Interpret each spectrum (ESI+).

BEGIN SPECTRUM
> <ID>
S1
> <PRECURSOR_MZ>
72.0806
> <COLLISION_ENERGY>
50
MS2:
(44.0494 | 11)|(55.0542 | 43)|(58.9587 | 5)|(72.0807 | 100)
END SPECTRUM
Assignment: Neutral losses: NH3 to 55.0542, C2H4 to 44.0494. Fragment formulas: 55.0542 C4H7+, 44.0494 C2H6N+. Likely formula C4H9N ([M+H]+, ion C4H10N+). (p = 0.83). tR 519 s.
Possible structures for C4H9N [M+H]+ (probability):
Pyrrolidine, C1CCNC1, p=18%
something else, p=82%

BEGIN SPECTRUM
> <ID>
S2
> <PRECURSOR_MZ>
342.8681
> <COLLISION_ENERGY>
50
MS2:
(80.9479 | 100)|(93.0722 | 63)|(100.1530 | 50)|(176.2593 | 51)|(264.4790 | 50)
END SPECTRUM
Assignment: Reads as salt cluster ion (C3H3O6Cl2Na6+). This scan alone may not settle the call. (p = 0.93). tR 518 s.

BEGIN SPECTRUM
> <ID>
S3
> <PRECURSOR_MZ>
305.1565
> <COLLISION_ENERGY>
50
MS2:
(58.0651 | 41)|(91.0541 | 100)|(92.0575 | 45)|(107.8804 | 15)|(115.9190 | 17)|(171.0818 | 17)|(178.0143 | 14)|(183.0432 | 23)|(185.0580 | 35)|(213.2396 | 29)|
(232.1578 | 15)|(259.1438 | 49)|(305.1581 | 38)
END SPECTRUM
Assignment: Small ions: 91.0541 C7H7+, 58.0651 C3H8N+. Possible markers: 91.0541 (benzyl or tropylium). No formula scored well. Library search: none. The spectrum may be mixed. tR 519 s.

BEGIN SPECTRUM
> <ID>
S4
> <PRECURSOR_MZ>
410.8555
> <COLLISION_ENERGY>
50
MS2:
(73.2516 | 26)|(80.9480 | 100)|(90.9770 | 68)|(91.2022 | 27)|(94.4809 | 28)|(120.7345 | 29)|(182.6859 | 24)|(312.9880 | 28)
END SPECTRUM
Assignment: Reads as salt cluster ion (C4H4O8Cl2Na7+). This scan alone may not settle the call. (p = 0.87). tR 519 s.

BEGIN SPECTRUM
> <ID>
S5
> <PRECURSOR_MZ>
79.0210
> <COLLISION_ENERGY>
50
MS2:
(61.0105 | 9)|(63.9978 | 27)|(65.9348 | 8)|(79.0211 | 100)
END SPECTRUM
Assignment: Neutral losses: H2O to 61.0105. Ion formula C2H7OS+; adduct and structure open. (p = 1.00). tR 520 s.
Possible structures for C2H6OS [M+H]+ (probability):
Dimethyl sulfoxide, C[S+](C)[O-], p=37%
2-Mercaptoethanol, OCCS, p=7%
1-sulfanylethanol, CC(O)S, p=5%
something else, p=51%

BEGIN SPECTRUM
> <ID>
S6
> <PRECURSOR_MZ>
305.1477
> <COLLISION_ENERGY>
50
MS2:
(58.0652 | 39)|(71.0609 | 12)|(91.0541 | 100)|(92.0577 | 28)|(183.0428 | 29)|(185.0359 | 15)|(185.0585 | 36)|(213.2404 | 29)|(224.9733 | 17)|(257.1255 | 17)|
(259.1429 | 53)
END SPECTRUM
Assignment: Neutral losses: CH2O2 to 259.1429. Small ions: 91.0541 C7H7+, 58.0652 C3H8N+. Possible markers: 91.0541 (benzyl or tropylium). No formula scored well. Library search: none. The spectrum may be mixed. tR 520 s.

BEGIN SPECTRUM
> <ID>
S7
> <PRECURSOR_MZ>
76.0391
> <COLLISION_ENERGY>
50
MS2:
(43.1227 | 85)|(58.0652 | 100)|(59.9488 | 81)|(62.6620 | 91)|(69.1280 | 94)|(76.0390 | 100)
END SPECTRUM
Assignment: Ion formula probably C2H6NO2+. This scan alone may not settle the call. Some main peaks are unassigned, so the spectrum may be mixed. tR 519 s.

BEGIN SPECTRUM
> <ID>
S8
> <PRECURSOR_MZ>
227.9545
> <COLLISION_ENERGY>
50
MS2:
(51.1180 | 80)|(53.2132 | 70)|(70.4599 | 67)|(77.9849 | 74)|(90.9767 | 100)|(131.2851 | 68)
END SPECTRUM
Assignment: Likely inorganic or metal-containing ion. This scan alone may not settle the call. (p = 0.78). tR 519 s.

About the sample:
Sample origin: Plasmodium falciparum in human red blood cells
Instrument: Thermo Orbitrap Exploris 240
Health: infected
Time: 12 h
Material: red blood cells
Dose: 41 µM
Strain: PfD7-GFP
Sample: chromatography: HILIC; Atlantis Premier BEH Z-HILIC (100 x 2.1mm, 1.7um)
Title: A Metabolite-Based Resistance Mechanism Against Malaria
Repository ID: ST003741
